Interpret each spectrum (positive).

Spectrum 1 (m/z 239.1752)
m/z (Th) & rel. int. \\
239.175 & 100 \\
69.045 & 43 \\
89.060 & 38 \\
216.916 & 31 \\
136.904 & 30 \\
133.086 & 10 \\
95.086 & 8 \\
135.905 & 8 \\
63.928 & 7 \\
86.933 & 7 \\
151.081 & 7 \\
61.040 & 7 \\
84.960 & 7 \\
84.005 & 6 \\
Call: Ion C13H23N2O2+, likely [M+H]+ of C13H22N2O2; structure open. RT 2.0 min.

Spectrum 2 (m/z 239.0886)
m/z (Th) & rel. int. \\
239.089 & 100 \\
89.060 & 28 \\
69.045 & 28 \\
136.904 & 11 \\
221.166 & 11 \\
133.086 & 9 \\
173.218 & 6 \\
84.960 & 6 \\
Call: Ion formula probably C10H16NaO5+. A better scan would help confirm this. RT 2.0 min.

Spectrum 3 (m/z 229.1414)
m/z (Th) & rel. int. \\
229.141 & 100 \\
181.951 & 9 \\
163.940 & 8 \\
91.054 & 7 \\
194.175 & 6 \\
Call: Ion formula probably C10H22NaO4+. Another ion of the same compound would help confirm this. RT 2.0 min.

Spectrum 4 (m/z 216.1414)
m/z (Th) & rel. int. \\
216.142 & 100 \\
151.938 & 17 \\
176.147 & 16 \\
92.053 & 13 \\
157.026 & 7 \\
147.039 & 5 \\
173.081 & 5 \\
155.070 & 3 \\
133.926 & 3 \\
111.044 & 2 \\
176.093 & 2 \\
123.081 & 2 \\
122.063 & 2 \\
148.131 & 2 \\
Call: No formula scored well. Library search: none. RT 2.1 min.

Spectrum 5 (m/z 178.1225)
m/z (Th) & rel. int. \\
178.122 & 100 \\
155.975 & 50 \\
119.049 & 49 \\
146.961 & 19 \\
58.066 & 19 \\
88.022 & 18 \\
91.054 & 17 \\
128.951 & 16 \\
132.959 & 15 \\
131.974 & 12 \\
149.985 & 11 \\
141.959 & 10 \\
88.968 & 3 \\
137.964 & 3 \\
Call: Composition C11H16NO+; not identified further. A better scan would help confirm this. RT 2.1 min.

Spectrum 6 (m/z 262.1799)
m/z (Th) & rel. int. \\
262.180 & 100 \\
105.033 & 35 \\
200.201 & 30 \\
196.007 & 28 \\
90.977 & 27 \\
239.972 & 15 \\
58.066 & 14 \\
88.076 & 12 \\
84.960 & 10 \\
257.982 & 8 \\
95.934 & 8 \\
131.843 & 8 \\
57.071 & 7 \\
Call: Ion formula probably C16H24NO2+. A better scan would help confirm this. RT 2.1 min.

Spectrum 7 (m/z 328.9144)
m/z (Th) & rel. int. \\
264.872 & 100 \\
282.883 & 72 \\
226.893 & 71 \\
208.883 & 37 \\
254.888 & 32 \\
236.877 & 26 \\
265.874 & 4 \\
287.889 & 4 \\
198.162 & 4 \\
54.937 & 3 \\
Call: Reads as inorganic or metal-containing ion. Confidence 0.80. RT 2.1 min.

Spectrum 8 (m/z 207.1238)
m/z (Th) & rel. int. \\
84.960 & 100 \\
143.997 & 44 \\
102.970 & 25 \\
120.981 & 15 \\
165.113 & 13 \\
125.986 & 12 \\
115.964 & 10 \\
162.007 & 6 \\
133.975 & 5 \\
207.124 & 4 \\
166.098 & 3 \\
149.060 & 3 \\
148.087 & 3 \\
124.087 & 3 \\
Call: Ion formula probably C10H15N4O+. The call may need more than this one scan. Some main peaks are unassigned, so the spectrum may be mixed. RT 2.1 min.

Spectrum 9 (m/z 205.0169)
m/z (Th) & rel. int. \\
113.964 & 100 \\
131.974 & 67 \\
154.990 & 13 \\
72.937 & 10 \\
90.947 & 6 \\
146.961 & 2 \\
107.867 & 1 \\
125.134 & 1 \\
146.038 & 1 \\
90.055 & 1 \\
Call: Reads as inorganic or metal-containing ion. Confidence 0.80. RT 2.2 min.

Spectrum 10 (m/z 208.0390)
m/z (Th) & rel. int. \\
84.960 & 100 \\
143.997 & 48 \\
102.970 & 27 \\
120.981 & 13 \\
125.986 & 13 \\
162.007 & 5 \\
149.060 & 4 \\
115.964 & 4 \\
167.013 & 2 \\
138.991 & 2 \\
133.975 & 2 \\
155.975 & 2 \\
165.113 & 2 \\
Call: Reads as calcium adduct ion (CaC7H10N3O2+). Confidence 0.80. RT 2.2 min.

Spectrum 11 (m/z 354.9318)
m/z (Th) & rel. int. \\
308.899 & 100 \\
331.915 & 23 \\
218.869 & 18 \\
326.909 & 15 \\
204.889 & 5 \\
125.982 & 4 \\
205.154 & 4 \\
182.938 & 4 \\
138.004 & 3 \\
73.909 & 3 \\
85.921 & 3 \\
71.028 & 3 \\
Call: Reads as inorganic or metal-containing ion. Confidence 0.80. RT 2.2 min.

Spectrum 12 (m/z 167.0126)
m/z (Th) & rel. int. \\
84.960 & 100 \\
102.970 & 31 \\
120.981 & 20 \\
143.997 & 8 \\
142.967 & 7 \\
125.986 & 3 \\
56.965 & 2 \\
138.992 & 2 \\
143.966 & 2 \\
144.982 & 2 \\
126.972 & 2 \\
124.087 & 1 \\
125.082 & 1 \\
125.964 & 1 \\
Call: Reads as inorganic or metal-containing ion. Confidence 0.80. RT 2.2 min.

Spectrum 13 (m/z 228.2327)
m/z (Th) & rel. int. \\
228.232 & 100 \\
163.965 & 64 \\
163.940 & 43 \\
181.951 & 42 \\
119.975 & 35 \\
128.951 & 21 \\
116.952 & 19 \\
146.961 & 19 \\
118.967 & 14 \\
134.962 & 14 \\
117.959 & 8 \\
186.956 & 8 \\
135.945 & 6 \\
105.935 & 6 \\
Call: Ion formula probably C14H30NO+. The call may need more than this one scan. Some main peaks are unassigned, so the spectrum may be mixed. RT 2.2 min.

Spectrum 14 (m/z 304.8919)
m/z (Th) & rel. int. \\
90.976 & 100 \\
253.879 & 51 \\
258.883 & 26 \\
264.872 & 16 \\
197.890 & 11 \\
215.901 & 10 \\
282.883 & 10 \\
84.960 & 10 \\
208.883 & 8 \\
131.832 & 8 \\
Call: Reads as inorganic or metal-containing ion. Confidence 0.80. RT 2.2 min.

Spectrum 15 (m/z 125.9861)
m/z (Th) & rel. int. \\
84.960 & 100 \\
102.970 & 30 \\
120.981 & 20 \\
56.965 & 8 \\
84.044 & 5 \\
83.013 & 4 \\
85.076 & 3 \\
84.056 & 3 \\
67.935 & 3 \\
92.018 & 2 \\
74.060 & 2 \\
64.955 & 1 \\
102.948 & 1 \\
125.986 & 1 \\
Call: Reads as calcium adduct ion (CaC3H4NO2+). Confidence 0.65. RT 2.2 min.

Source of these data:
Instrument: Q Exactive
Run details: run type: blank; method: Kinetex 1.7 um C18
Dataset: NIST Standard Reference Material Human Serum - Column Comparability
